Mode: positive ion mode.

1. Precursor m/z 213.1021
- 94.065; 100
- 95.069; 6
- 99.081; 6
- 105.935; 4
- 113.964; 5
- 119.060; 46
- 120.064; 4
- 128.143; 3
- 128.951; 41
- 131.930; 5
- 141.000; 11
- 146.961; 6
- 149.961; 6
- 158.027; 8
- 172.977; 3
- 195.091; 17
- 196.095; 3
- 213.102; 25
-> [M+H]+ of C13H12N2O, probably 1,3-Diphenylurea, O=C(Nc1ccccc1)Nc1ccccc1. Likely class: Benzene and substituted derivatives. Retention time: 2289 s.
Peaks:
  m/z 94.065 C6H8N+ (piece *Nc1ccccc1)
  m/z 119.060 C7H7N2+
  m/z 195.091 C13H11N2+
  m/z 213.102 C13H13N2O+ precursor
Structure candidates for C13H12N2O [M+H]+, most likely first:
  1,3-Diphenylurea, O=C(Nc1ccccc1)Nc1ccccc1: 0.73
  other: 0.27

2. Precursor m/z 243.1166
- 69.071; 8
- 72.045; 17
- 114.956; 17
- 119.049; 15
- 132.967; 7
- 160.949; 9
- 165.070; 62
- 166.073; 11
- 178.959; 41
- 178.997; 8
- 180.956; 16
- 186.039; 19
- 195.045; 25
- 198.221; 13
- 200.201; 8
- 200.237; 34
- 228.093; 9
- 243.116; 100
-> Best ion formula, uncertain: C19H15+. The call may need more than this one scan. Some main peaks are unassigned, so the spectrum may be mixed. Retention time: 2286 s.

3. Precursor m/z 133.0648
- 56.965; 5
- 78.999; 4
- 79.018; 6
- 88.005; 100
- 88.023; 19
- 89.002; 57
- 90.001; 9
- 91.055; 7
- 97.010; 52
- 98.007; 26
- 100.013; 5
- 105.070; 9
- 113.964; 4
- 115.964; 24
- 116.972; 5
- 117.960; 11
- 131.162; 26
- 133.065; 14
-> Best ion formula, uncertain: C9H9O+. The call may need more than this one scan. Some main peaks are unassigned, so the spectrum may be mixed. Retention time: 2334 s.

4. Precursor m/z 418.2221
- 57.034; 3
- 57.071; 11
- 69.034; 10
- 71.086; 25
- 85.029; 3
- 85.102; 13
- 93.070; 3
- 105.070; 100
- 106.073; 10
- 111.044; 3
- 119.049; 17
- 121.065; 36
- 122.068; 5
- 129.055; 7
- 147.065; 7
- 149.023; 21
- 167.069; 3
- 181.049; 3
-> Best ion formula, uncertain: C23H32NO6+. Retention time: 2328 s.
Peaks:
  m/z 57.071 C4H9+
  m/z 69.034 C4H5O+
  m/z 71.086 C5H11+
  m/z 85.102 C6H13+
  m/z 105.070 C8H9+
  m/z 119.049 C8H7O+
  m/z 121.065 C8H9O+
  m/z 129.055 C6H9O3+
  m/z 147.065 C6H11O4+
  m/z 149.023 C8H5O3+

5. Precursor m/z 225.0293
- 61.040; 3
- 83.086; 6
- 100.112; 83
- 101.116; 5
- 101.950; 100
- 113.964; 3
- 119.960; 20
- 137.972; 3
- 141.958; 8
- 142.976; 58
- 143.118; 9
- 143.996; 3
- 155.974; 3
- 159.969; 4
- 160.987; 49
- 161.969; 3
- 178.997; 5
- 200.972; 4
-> Reads as inorganic or metal-containing ion. Retention time: 2289 s.

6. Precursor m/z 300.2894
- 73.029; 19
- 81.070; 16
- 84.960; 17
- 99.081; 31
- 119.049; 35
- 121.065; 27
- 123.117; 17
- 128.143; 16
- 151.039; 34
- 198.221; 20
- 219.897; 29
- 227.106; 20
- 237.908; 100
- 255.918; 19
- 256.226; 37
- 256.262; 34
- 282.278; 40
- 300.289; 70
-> Ion formula C18H38NO2+; adduct and structure open. Retention time: 2333 s.

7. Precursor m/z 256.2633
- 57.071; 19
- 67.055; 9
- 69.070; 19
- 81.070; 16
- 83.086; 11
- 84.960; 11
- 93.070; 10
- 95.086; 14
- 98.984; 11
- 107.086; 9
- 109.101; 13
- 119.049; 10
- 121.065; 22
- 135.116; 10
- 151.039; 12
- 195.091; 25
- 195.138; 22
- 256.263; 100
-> Best ion formula, uncertain: C16H34NO+. Another ion of the same compound would help confirm this. Retention time: 2377 s.
Peaks:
  m/z 57.071 C4H9+
  m/z 67.055 C5H7+
  m/z 69.070 C5H9+
  m/z 81.070 C6H9+
  m/z 83.086 C6H11+
  m/z 93.070 C7H9+
  m/z 95.086 C7H11+
  m/z 107.086 C8H11+
  m/z 109.101 C8H13+
  m/z 135.116 C10H15+
  m/z 256.263 C16H34NO+ precursor

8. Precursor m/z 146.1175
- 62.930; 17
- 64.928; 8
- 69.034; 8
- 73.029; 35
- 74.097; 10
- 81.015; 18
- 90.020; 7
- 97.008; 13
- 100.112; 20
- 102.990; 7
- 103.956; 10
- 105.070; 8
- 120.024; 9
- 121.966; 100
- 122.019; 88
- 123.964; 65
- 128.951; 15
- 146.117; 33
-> Best ion formula, uncertain: C7H16NO2+. Some main peaks are unassigned, so the spectrum may be mixed. Retention time: 2295 s.

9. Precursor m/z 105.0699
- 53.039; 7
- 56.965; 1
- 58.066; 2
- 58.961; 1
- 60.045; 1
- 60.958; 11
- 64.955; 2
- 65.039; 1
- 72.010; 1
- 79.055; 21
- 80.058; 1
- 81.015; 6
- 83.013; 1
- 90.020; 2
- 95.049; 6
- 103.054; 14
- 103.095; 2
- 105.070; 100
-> Ion formula C8H9+; adduct and structure open. Retention time: 2334 s.

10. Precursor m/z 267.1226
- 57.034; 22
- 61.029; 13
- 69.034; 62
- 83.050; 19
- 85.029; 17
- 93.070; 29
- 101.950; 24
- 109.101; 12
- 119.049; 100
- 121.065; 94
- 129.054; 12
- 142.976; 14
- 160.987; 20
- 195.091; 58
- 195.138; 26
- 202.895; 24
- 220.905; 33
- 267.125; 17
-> Ion C14H19O5+, likely [M+H]+ of C14H18O5; structure open. Retention time: 2363 s.
Peaks:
  m/z 57.034 C3H5O+
  m/z 61.029 C2H5O2+
  m/z 69.034 C4H5O+
  m/z 83.050 C5H7O+
  m/z 85.029 C4H5O2+
  m/z 93.070 C7H9+
  m/z 109.101 C8H13+
  m/z 119.049 C8H7O+
  m/z 121.065 C8H9O+
  m/z 129.054 C6H9O3+
  m/z 195.138 C12H19O2+
  m/z 267.125 C14H19O5+ precursor

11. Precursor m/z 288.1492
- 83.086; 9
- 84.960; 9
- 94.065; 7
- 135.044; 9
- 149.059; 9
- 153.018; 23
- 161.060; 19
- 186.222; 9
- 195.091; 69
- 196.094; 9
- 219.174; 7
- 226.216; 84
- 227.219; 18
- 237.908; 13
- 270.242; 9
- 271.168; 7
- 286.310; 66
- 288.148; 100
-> Ion formula C19H18N3+; adduct and structure open. A better scan would help confirm this. Some main peaks are unassigned, so the spectrum may be mixed. Retention time: 2371 s.

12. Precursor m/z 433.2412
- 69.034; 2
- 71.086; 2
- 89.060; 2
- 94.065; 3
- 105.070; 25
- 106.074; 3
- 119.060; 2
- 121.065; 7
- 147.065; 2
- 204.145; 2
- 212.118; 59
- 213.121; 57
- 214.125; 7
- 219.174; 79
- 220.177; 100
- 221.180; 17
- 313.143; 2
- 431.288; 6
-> By mass alone: 121.065 C8H9O+, 105.070 C8H9+. Formula: undetermined. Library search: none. Retention time: 2376 s.

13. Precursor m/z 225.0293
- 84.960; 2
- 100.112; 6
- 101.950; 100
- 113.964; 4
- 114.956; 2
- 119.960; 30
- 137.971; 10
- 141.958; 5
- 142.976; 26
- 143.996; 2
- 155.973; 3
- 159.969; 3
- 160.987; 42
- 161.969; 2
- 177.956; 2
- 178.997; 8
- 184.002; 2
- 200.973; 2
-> Reads as inorganic or metal-containing ion. Retention time: 2363 s.

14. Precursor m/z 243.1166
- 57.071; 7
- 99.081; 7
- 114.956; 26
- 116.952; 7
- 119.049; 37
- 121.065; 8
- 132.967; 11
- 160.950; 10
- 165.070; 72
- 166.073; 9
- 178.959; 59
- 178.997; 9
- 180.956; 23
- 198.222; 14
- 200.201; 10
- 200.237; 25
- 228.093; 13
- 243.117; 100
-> Best ion formula, uncertain: C19H15+. The call may need more than this one scan. Some main peaks are unassigned, so the spectrum may be mixed. Retention time: 2376 s.

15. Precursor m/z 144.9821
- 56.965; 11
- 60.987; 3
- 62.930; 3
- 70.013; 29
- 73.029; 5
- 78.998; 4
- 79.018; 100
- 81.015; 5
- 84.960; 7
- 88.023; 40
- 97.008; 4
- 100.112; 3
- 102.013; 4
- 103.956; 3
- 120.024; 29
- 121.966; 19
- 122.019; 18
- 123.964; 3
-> Formula: undetermined. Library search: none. Retention time: 2370 s.

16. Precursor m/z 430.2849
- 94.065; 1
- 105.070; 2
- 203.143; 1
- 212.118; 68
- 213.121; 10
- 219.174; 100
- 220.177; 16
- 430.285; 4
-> Best ion formula, uncertain: C28H36N3O+. Retention time: 2286 s.
Peaks:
  m/z 212.118 C13H14N3+
  m/z 219.174 C15H23O+
  m/z 430.285 C28H36N3O+ precursor
Structure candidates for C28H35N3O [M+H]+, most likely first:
  CC(C)(C)c1cc(CNC(=Nc2ccccc2)Nc2ccccc2)cc(C(C)(C)C)c1O (in silico): 0.13
  other: 0.87

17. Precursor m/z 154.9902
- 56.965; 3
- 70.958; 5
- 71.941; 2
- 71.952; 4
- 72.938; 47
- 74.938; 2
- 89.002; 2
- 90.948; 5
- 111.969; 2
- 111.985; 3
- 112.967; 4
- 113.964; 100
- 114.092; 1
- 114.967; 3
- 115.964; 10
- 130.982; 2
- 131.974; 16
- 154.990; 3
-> Reads as inorganic or metal-containing ion. Retention time: 2372 s.

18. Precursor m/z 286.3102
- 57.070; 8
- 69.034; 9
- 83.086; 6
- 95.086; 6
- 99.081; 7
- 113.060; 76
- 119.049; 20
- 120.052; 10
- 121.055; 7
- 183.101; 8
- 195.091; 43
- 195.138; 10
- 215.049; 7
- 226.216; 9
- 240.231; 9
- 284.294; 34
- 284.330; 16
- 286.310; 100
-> By mass alone: 83.086 C6H11+, 69.034 C4H5O+, 57.070 C4H9+. Formula: undetermined. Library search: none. Retention time: 2327 s.

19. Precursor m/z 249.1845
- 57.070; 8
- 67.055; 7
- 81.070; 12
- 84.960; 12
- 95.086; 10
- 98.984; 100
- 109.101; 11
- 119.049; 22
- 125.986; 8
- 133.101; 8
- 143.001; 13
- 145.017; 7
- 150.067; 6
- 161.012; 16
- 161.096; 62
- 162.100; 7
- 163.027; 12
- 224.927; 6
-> Ion C16H25O2+, likely [M+H]+ of C16H24O2; structure open. Some main peaks are unassigned, so the spectrum may be mixed. Retention time: 2289 s.

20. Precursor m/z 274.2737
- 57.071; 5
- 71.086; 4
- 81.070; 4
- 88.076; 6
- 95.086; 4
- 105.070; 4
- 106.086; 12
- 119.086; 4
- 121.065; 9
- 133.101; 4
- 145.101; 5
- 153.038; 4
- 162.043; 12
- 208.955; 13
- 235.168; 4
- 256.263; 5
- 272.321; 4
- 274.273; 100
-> Ion formula C16H36NO2+; adduct and structure open. Retention time: 2320 s.

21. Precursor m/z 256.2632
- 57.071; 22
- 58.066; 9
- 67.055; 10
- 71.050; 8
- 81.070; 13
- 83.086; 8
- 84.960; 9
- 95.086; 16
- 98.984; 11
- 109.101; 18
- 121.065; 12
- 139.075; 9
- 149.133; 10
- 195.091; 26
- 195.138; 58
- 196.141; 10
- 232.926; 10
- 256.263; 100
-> Best ion formula, uncertain: C16H34NO+. A better scan would help confirm this. Retention time: 2286 s.

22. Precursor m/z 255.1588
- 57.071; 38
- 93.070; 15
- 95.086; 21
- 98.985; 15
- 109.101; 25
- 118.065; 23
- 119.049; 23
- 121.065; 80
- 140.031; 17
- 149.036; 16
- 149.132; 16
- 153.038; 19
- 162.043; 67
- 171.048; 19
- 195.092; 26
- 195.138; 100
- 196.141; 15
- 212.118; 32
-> Ion C14H23O4+, likely [M+H]+ of C14H22O4; structure open. Retention time: 2340 s.
Peaks:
  m/z 57.071 C4H9+
  m/z 93.070 C7H9+
  m/z 95.086 C7H11+
  m/z 109.101 C8H13+
  m/z 119.049 C8H7O+
  m/z 121.065 C8H9O+
  m/z 149.132 C11H17+
  m/z 195.138 C12H19O2+

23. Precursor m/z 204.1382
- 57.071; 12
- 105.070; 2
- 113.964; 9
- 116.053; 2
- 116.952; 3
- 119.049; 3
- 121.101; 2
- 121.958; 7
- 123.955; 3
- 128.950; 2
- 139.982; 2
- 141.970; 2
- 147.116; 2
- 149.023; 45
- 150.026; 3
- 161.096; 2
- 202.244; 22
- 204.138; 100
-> Best ion formula, uncertain: C13H18NO+. Retention time: 2373 s.

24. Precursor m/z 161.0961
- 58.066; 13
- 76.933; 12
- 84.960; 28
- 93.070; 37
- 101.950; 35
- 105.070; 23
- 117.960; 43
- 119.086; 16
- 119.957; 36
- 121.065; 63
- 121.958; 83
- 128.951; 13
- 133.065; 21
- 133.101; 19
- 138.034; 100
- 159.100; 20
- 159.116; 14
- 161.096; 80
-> Best ion formula, uncertain: C11H13O+. The call may need more than this one scan. Some main peaks are unassigned, so the spectrum may be mixed. Retention time: 2376 s.

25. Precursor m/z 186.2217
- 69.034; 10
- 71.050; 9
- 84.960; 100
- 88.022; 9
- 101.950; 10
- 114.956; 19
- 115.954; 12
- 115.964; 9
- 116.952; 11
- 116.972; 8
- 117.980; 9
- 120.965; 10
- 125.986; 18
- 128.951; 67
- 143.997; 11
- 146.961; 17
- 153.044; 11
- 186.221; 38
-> Reads as inorganic or metal-containing ion. Retention time: 2337 s.

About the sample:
Organism or sample type: Nelumbo nucifera
Instrument: Q Exactive
Study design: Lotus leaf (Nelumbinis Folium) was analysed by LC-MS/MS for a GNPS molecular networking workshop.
Method: Q Exactive
Material: leaf
Data set: Workshop molecular network
Keywords: Lotus leaf (Nelumbinis Folium), GNPS
